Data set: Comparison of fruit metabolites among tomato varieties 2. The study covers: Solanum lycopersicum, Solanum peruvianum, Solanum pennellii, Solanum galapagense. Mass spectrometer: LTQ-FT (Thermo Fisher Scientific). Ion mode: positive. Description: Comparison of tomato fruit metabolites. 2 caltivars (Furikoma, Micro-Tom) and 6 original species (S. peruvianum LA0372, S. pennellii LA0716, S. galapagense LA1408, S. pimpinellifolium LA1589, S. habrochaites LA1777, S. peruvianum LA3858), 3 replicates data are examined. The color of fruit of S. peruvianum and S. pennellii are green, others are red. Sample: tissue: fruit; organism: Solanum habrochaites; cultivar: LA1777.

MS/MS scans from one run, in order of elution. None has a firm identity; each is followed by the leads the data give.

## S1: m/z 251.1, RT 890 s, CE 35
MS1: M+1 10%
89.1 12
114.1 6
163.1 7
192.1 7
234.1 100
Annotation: Best ion formula, uncertain: C13H19N2O3+.

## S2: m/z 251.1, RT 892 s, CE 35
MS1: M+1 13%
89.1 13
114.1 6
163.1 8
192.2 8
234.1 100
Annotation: Best ion formula, uncertain: C13H19N2O3+. A better scan would help confirm this.

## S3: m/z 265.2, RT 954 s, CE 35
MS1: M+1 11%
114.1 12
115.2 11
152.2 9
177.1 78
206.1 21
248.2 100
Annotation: Best ion formula, uncertain: C14H21N2O3+.

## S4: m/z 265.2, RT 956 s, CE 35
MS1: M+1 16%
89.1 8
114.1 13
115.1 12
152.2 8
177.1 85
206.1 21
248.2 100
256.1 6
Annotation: Best ion formula, uncertain: C14H21N2O3+.

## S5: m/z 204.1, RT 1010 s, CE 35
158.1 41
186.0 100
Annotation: Best ion formula, uncertain: C8H14NO5+. A better scan would help confirm this.

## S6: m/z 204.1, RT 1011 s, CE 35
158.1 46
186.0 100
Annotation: Best ion formula, uncertain: C8H14NO5+. A better scan would help confirm this.

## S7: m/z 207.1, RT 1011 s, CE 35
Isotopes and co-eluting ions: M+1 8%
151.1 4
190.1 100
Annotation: Best ion formula, uncertain: C12H19N2O+. A better scan would help confirm this.
Chance of each structure for C12H18N2O [M+H]+: 0.15 1-(4-morpholin-4-ylphenyl)ethanamine, CC(N)c1ccc(N2CCOCC2)cc1; 0.04 3-(1-aminoethyl)-1-methyl-5,6,7,8-tetrahydroquinolin-2-one, CC(N)c1cc2c(n(C)c1=O)CCCC2; 0.81 none of these

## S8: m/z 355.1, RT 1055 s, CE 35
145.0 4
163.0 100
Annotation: Best ion formula, uncertain: C16H19O9+.
Chance of each structure for C16H18O9 [M+H]+: 0.30 Chlorogenic Acid, O=C(C=Cc1ccc(O)c(O)c1)OC1CC(O)(C(=O)O)CC(O)C1O; 0.70 none of these

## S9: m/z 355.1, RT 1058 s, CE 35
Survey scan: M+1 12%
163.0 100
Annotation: Composition C16H19O9+; not identified further. A better scan would help confirm this.

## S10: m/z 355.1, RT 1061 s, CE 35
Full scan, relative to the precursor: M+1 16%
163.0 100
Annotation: Composition C16H19O9+; not identified further. A better scan would help confirm this.

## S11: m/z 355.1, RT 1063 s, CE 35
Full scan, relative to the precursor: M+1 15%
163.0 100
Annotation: Composition C16H19O9+; not identified further. A better scan would help confirm this.

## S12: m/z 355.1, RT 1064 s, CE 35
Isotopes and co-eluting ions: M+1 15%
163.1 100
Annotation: [M+H]+ of C16H18O9; probably Chlorogenic Acid, O=C(C=Cc1ccc(O)c(O)c1)OC1CC(O)(C(=O)O)CC(O)C1O or a near isomer. A better scan would help confirm this.
Chance of each structure for C16H18O9 [M+H]+: 0.43 Chlorogenic Acid, O=C(C=Cc1ccc(O)c(O)c1)OC1CC(O)(C(=O)O)CC(O)C1O; 0.10 Cryptochlorogenic acid, O=C(C=Cc1ccc(O)c(O)c1)OC1C(O)CC(O)(C(=O)O)CC1O; 0.08 1-Caffeoylquinic acid, O=C(C=Cc1ccc(O)c(O)c1)OC1(C(=O)O)CC(O)C(O)C(O)C1; 0.03 O=C(C=Cc1ccc(O)c(O)c1)OC1CC(O)C(C(=O)O)C(O)C1O; 0.03 O=C(C=Cc1ccc(O)c(O)c1)OC(=O)C1(O)CC(O)C(O)C(O)C1; 0.33 none of these

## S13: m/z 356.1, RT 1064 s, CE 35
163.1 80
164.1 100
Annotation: Best ion formula, uncertain: C16H19O9+. The selected precursor is its M+1 isotope peak.

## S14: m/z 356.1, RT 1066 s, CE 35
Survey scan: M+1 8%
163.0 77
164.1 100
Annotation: Best ion formula, uncertain: C16H19O9+. The selected precursor is its M+1 isotope peak.

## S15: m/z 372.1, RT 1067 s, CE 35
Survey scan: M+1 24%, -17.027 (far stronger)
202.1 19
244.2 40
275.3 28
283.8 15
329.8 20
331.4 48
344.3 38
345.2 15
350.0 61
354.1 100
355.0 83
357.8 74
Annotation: Composition C16H22NO9+; not identified further. This ion alone may not settle the call.

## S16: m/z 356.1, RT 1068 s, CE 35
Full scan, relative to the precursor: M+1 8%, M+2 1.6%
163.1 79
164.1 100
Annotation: Best ion formula, uncertain: C16H19O9+. The selected precursor is its M+1 isotope peak.

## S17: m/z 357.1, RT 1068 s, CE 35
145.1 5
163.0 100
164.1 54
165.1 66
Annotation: Best ion formula, uncertain: C16H19O9+. The selected precursor is its M+2 isotope peak. The spectrum may be mixed.

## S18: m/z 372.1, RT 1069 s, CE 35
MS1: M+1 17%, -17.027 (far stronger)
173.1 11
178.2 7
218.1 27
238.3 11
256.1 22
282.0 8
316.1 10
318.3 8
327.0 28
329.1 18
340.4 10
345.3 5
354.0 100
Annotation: Composition C16H22NO9+; not identified further. This ion alone may not settle the call.

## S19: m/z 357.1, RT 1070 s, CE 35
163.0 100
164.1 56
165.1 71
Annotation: Best ion formula, uncertain: C16H19O9+. The selected precursor is its M+2 isotope peak. The spectrum may be mixed.

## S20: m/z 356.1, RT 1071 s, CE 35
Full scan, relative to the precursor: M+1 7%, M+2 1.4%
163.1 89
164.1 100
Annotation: Best ion formula, uncertain: C16H19O9+. The selected precursor is its M+1 isotope peak.

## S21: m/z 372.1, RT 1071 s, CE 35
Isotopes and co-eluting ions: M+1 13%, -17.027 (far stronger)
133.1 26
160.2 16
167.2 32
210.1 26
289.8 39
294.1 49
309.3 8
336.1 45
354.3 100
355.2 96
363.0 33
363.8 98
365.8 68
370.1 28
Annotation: Composition C16H22NO9+; not identified further. This ion alone may not settle the call.

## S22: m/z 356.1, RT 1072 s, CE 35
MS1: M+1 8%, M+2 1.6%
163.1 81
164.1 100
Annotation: [M+H]+ of C16H18O9; probably Chlorogenic Acid, O=C(C=Cc1ccc(O)c(O)c1)OC1CC(O)(C(=O)O)CC(O)C1O or a near isomer. The selected precursor is its M+1 isotope peak.

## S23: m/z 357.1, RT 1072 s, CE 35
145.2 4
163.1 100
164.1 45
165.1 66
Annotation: Best ion formula, uncertain: C16H19O9+. The selected precursor is its M+2 isotope peak. The spectrum may be mixed.

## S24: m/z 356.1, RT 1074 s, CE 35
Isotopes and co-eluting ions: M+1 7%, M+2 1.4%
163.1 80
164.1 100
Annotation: Best ion formula, uncertain: C16H19O9+. The selected precursor is its M+1 isotope peak.

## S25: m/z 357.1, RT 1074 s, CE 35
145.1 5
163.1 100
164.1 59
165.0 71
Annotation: Best ion formula, uncertain: C16H19O9+. The selected precursor is its M+2 isotope peak. The spectrum may be mixed.

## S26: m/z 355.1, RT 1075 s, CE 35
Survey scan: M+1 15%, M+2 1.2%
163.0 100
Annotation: Composition C16H19O9+; not identified further. A better scan would help confirm this.

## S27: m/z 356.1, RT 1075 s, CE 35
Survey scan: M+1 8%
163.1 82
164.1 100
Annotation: Composition C16H19O9+; not identified further. The selected precursor is its M+1 isotope peak.

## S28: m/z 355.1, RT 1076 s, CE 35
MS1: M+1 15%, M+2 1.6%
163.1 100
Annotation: Composition C16H19O9+; not identified further. A better scan would help confirm this.

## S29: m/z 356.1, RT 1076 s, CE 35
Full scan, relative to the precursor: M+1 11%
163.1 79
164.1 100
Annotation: Best ion formula, uncertain: C16H19O9+. The selected precursor is its M+1 isotope peak.
